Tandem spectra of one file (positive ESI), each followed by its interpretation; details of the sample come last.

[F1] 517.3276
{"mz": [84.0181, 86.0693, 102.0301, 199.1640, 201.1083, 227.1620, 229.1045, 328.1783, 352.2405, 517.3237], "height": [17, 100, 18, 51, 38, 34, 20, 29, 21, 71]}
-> No confident formula. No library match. RT 6.4 min.

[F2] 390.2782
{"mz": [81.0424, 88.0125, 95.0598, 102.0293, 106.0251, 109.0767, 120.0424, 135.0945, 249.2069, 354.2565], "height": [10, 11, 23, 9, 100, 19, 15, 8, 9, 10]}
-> Precursor loses 2 H2O to 354.2565. Small ions: 95.0598 C5H7N2+. No confident formula. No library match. RT 3.8 min.

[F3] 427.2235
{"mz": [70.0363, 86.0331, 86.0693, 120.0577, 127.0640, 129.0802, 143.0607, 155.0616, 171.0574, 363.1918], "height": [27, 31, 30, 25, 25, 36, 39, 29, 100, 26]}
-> Small ions: 143.0607 C9H7N2+. No confident formula. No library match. RT 2.2 min.

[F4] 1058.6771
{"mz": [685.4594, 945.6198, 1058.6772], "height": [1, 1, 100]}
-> Tentative composition C53H93N7NaO13+. A better scan would help confirm this. RT 6.9 min.

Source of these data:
Species named by the depositors: Skin microbe isolates
MS platform: impact HD
Preparation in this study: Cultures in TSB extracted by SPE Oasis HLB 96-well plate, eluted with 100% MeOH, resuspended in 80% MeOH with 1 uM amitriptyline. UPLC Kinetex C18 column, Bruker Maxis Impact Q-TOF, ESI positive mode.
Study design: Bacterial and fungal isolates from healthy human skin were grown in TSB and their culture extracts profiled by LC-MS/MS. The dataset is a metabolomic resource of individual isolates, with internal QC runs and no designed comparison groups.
Sample: medium: TSB; setting: human skin isolate; extract: SPE HLB, 100% MeOH elution; material: culture extract of skin isolate
Data set: Human Skin Microbiome Isolates
MassIVE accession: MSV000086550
